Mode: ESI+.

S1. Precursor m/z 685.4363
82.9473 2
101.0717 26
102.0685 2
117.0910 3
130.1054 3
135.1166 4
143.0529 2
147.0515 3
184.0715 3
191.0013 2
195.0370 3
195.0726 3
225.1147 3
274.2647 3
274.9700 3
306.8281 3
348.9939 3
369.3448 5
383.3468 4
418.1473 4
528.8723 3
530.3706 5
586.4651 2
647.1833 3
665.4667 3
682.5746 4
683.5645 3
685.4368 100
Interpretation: Ion formula probably C42H63NaO4P+. Another ion of the same compound would help confirm this. RT = 815 s

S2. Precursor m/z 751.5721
86.0979 8
125.0008 7
146.9830 4 C2H5NaO4P+
184.0742 100
185.0782 6
361.2950 3
568.5029 12
569.4913 3
606.4973 4
609.5190 10
610.5367 7 C37H73NO3P+
692.5076 4
748.5170 11
751.5686 20 precursor
Interpretation: Ion formula probably C41H81N2NaO6P+. Another ion of the same compound would help confirm this. Confidence 0.90. RT = 813 s

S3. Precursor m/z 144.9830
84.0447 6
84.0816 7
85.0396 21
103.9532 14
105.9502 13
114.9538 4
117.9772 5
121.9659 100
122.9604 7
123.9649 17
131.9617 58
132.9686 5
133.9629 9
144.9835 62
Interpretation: Likely inorganic or metal-containing ion. Confidence 0.80. RT = 802 s

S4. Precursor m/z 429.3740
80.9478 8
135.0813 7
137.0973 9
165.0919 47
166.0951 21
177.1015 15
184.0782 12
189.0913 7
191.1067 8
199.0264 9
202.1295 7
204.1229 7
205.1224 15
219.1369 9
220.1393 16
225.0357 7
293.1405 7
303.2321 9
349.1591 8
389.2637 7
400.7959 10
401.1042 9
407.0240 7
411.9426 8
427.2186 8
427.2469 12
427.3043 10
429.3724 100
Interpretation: Ion formula probably C29H49O2+. RT = 798 s

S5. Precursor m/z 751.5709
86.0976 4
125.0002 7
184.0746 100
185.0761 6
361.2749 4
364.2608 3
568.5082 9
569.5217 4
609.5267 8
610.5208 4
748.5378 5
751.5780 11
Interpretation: Ion formula probably C41H81N2NaO6P+. Another ion of the same compound would help confirm this. Confidence 0.82. RT = 814 s

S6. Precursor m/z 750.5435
81.0697 14 C6H9+
87.0580 7
93.0697 9 C7H9+
95.0860 6 C7H11+
120.9670 9
125.0023 9
133.0987 7
146.9813 7
184.0738 100 C5H15NO4P+
203.1767 7
284.2950 6 C18H38NO+
292.3006 10 C20H38N+
361.2744 34 C23H37O3+
387.2871 13
390.2747 43
391.2810 8
485.2928 8
568.5021 21
569.5089 7
606.4996 12
609.5256 26
693.4992 6
704.4791 11 C41H69O7P+•
746.4976 10
746.5928 7
747.5095 38
748.5208 19
750.5411 40 precursor
Interpretation: Ion formula probably C43H77NO7P+. Confidence 0.89. RT = 820 s

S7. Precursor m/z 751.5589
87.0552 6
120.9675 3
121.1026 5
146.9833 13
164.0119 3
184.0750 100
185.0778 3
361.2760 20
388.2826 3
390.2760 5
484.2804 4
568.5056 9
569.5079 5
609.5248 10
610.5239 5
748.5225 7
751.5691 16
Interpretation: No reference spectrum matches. No formula scored well. Low-mass fragments fit 121.1026 C9H13+, 87.0552 C3H7N2O+. RT = 818 s

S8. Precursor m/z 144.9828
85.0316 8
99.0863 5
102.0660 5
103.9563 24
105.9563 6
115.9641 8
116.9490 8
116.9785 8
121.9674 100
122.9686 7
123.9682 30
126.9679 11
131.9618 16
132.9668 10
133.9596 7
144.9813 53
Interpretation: Likely inorganic or metal-containing ion. Confidence 0.80. RT = 803 s

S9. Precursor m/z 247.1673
82.9464 4
93.9510 6
124.0874 100 C6H10N3+
125.0910 18
134.9606 4
136.9728 3
137.9601 3
148.0879 8 C8H10N3+ (loss of C4H9N3)
161.0057 3
165.1132 15
166.1197 4
176.1404 4
187.0978 3
189.0777 5
201.0741 4
204.1546 5
206.1433 9
209.1142 4
235.8971 9
240.0025 6
247.1668 21 precursor
Interpretation: Ion formula probably C12H19N6+. This scan alone may not settle the call. Confidence 0.90. RT = 792 s

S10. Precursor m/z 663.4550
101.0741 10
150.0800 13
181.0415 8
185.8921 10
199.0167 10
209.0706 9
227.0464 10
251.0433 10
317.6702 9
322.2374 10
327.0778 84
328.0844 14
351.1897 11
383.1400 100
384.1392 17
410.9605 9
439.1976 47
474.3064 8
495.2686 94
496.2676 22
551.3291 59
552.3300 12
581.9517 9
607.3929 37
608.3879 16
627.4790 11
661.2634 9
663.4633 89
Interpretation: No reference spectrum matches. No formula scored well. Neutral losses: HCl to 627.4790, C4H8 to 607.3929. RT = 817 s

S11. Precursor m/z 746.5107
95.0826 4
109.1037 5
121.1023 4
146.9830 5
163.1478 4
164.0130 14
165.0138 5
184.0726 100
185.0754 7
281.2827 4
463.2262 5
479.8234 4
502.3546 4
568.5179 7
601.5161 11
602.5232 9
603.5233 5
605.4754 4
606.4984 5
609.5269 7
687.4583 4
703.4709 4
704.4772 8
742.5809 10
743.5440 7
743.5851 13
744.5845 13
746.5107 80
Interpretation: Ion formula probably C43H73NO7P+. This scan alone may not settle the call. RT = 812 s

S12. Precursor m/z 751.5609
86.0982 6
120.9674 3
125.0012 8 C2H6O4P+
133.1036 3
146.9859 4
184.0736 100 C5H15NO4P+
185.0765 6
201.1707 3
292.3010 4
361.2857 10 C22H37N2O2+
362.2769 4
387.2908 6 C25H39O3+
390.2793 10
568.5047 21
569.5054 8
610.5242 5
692.4990 5
693.5081 4 C37H74O9P+ (loss of C2H6N2)
748.5381 6
749.5224 6
751.5685 17 precursor
Interpretation: A weak lead: PS O-33:1, C39H76NO9P, [M+NH4]+. Confidence 0.65. RT = 818 s

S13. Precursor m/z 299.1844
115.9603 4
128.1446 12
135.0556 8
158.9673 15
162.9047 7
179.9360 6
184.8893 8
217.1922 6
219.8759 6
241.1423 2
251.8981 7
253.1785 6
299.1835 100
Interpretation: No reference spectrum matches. No formula scored well. Neutral losses: CH2O2 to 253.1785. Low-mass fragments fit 128.1446 C8H18N+. RT = 794 s

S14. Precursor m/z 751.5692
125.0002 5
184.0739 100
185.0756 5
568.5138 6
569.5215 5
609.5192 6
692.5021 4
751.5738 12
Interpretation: Ion formula probably C41H81N2NaO6P+. Another ion of the same compound would help confirm this. Confidence 0.75. RT = 804 s

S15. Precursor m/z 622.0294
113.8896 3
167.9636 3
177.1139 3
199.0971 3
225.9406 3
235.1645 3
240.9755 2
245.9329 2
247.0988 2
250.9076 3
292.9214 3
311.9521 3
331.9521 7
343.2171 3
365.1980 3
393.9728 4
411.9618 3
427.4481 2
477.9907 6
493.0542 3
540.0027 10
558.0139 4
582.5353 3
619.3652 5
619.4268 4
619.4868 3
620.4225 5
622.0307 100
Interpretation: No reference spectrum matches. No formula scored well. Neutral losses: CH2O2 + H2O to 558.0139. RT = 796 s

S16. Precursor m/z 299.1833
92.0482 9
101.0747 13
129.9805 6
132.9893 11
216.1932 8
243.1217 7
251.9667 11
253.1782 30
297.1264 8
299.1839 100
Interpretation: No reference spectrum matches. No formula scored well. Neutral losses: CH2O2 to 253.1782, C4H8 to 243.1217. RT = 811 s

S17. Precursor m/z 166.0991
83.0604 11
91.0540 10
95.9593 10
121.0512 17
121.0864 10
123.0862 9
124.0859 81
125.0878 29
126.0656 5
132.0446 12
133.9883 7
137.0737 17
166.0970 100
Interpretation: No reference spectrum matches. No formula scored well. Low-mass fragments fit 91.0540 C7H7+, 83.0604 C4H7N2+. RT = 792 s

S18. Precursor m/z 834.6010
124.9992 7
146.9828 13
147.9872 6
166.0946 5
184.0732 100 C5H15NO4P+
185.0777 5
448.2469 3
491.2574 3
528.3473 3
601.5403 4
651.5263 4
652.6071 5 C44H78NO2+
653.6017 3
803.1209 3
830.5797 6
832.5817 19
834.5959 40 precursor
Interpretation: Likely formula C48H84NO8P ([M+H]+, ion C48H85NO8P+). Confidence 0.97. RT = 821 s

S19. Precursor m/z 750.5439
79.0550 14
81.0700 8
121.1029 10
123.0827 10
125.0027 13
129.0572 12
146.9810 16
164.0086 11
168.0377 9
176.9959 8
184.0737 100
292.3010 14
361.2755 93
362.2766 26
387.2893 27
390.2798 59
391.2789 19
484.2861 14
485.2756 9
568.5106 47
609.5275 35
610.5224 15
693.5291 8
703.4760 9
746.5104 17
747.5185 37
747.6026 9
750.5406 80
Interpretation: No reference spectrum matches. Tentative formulas, best first: C41H78NNaO7P+ 0.23. Neutral losses: C2H8NO4P to 609.5275. Low-mass fragments fit 81.0700 C6H9+, 79.0550 C6H7+. RT = 822 s

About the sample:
Species: Homo sapiens
MS platform: maXis 4G
Preparation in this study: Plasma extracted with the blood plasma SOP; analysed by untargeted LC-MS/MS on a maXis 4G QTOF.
Clinical group: healthy
Material: blood plasma
Title: Nobel twin study blood plasma
Repository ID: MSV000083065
